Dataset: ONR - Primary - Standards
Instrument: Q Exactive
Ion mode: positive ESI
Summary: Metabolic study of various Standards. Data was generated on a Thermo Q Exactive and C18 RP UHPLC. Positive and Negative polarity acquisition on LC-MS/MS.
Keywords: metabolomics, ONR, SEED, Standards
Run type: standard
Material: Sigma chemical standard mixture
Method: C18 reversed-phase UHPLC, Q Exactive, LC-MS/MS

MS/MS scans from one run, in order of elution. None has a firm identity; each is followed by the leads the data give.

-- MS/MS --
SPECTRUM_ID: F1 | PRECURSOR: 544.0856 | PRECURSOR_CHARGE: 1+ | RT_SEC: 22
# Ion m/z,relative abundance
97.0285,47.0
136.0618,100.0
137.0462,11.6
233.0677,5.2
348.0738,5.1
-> Ion formula probably C15H24N5O13P2+. Class: Purine nucleotides. Estimated probability 0.64.
Possible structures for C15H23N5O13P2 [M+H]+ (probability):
  Nc1ncnc2c1ncn2C1OC(COP(=O)(O)OP(=O)(O)OCC2OCC(O)C2O)C(O)C1O 0.17
  not listed 0.83
Assigned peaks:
  m/z 137.0462 C5H5N4O+
  m/z 136.0618 C5H6N5+
  m/z 97.0285 C5H5O2+

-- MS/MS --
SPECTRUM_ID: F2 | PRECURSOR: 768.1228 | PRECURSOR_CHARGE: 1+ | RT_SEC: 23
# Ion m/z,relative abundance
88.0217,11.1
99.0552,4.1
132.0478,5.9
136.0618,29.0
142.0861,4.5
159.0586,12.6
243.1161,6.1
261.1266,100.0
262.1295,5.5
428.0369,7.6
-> Likely formula C21H36N7O16P3S ([M+H]+, ion C21H37N7O16P3S+). Class: Purine nucleotides. Estimated probability 1.00.
Possible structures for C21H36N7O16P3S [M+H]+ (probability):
  Coenzyme a, CC(C)(COP(=O)(O)OP(=O)(O)OCC1OC(n2cnc3c(N)ncnc32)C(O)C1OP(=O)(O)O)C(O)C(=O)NCCC(=O)NCCS 0.30
  not listed 0.70
Assigned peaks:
  m/z 159.0586 C6H11N2OS+
  m/z 136.0618 C5H6N5+
  m/z 132.0478 C5H10NOS+
  m/z 99.0552 C4H7N2O+
  m/z 88.0217 C3H6NS+

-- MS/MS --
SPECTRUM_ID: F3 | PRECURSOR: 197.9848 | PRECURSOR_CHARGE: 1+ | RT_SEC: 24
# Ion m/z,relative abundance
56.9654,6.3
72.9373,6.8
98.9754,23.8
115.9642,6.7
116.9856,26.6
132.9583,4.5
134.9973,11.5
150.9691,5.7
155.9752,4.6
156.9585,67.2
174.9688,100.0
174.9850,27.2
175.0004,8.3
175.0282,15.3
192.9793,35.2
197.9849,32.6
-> Likely inorganic or metal-containing ion. Estimated probability 0.80.

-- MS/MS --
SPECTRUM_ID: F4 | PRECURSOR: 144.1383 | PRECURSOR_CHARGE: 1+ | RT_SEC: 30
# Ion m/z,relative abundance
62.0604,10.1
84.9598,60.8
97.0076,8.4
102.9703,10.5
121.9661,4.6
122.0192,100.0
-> Likely formula C8H17NO ([M+H]+, ion C8H18NO+). Much of the strong signal is not assigned to this ion.

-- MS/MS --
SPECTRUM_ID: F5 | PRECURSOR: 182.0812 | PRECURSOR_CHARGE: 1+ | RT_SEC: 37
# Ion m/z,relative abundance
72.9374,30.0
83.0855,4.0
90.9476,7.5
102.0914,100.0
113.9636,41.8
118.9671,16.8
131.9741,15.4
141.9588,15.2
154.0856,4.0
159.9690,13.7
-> Ion formula probably C9H12NO3+. Much of the strong signal is not assigned to this ion.

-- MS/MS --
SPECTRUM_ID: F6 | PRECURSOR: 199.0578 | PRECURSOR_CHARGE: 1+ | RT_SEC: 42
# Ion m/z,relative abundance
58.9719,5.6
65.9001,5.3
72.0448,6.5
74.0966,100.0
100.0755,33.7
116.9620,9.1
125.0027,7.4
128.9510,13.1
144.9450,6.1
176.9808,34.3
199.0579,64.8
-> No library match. No confident formula.

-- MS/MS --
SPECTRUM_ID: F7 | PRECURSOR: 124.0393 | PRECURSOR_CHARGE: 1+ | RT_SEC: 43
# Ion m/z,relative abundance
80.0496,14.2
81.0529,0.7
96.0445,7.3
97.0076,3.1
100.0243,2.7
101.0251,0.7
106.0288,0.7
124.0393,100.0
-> Likely nicotinic acid, O=C(O)c1cccnc1 (C6H5NO2, [M+H]+). Estimated probability 0.74.
Possible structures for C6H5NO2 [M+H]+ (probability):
  nicotinic acid, O=C(O)c1cccnc1 0.74
  Isonicotinic acid, O=C(O)c1ccncc1 0.10
  not listed 0.16
Assigned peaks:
  m/z 124.0393 precursor
  m/z 106.0288 C6H4NO+ loss of H2O
  m/z 96.0445 C5H6NO+ loss of CO
  m/z 80.0496 C5H6N+ loss of CO2

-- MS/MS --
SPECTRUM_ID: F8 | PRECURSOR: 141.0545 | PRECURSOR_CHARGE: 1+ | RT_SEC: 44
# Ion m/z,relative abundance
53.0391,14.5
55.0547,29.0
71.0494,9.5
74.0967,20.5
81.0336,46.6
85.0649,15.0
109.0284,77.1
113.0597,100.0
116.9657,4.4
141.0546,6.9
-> Likely formula C7H8O3 ([M+H]+, ion C7H9O3+). Estimated probability 0.79.
Assigned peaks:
  m/z 141.0546 precursor
  m/z 113.0597 C6H9O2+ loss of CO
  m/z 109.0284 C6H5O2+ loss of CH4O
  m/z 85.0649 C5H9O+ loss of C2O2
  m/z 81.0336 C5H5O+ loss of C2H4O2
  m/z 71.0494 C4H7O+ loss of C3H2O2
  m/z 55.0547 C4H7+ loss of C3H2O3
  m/z 53.0391 C4H5+ loss of C3H4O3

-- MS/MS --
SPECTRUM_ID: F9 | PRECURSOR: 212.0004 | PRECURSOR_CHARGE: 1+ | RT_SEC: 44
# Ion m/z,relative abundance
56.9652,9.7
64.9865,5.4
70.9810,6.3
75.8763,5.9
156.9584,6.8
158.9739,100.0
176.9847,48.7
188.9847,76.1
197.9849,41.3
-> Likely inorganic or metal-containing ion. Estimated probability 0.65.

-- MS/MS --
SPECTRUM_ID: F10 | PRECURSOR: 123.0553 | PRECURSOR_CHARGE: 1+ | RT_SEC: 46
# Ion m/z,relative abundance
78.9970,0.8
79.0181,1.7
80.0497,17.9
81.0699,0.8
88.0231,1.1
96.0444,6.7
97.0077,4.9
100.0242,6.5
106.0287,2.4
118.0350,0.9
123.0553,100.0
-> Likely Nicotinamide, NC(=O)c1cccnc1 (C6H6N2O, [M+H]+). Class: Pyridines and derivatives. Estimated probability 0.83.
Possible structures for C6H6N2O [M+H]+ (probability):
  Nicotinamide, NC(=O)c1cccnc1 0.83
  Isonicotinamide, NC(=O)c1ccncc1 0.05
  not listed 0.12
Assigned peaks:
  m/z 123.0553 precursor
  m/z 106.0287 C6H4NO+ loss of NH3
  m/z 96.0444 C5H6NO+ loss of HCN
  m/z 80.0497 C5H6N+ loss of HNCO
  m/z 79.0181 C5H3O+ loss of CH4N2

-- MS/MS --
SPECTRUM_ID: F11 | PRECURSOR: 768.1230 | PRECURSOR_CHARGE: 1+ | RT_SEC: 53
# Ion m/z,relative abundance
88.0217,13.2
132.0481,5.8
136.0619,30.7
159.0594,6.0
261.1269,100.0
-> Likely formula C21H36N7O16P3S ([M+H]+, ion C21H37N7O16P3S+). Class: Purine nucleotides. Estimated probability 0.99.
Possible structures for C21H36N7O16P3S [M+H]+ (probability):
  Coenzyme a, CC(C)(COP(=O)(O)OP(=O)(O)OCC1OC(n2cnc3c(N)ncnc32)C(O)C1OP(=O)(O)O)C(O)C(=O)NCCC(=O)NCCS 0.30
  not listed 0.70
Assigned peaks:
  m/z 159.0594 C6H11N2OS+
  m/z 136.0619 C5H6N5+
  m/z 132.0481 C5H10NOS+
  m/z 88.0217 C3H6NS+

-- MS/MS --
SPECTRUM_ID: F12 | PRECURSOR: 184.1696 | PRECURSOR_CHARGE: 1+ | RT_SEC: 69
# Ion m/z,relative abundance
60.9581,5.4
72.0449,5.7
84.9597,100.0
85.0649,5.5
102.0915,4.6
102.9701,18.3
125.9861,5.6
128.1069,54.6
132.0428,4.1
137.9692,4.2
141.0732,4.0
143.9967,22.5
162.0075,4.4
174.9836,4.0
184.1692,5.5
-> Ion formula probably C11H22NO+. Much of the strong signal is not assigned to this ion.

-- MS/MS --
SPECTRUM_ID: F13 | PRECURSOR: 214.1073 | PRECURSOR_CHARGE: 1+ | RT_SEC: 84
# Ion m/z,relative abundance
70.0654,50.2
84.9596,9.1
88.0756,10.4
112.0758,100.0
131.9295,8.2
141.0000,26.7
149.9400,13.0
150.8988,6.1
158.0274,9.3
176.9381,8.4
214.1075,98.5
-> Ion formula probably C10H16NO4+. Estimated probability 0.52.
Assigned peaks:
  m/z 214.1075 precursor
  m/z 112.0758 C6H10NO+
  m/z 88.0756 C4H10NO+
  m/z 70.0654 C4H8N+

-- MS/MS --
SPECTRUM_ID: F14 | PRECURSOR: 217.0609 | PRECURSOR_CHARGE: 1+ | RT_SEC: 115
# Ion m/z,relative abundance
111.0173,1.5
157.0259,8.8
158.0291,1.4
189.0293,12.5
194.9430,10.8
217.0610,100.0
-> Ion formula probably C11H9N2O3+.

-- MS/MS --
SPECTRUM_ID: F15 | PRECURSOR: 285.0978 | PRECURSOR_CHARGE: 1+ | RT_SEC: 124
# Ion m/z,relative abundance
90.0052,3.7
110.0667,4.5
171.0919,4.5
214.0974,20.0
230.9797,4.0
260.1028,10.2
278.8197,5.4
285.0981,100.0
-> Ion formula probably C14H13N4O3+. This scan alone may not settle the call. Estimated probability 0.70.
Assigned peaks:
  m/z 285.0981 precursor
  m/z 214.0974 C12H12N3O+ loss of C2HNO2
  m/z 171.0919 C11H11N2+
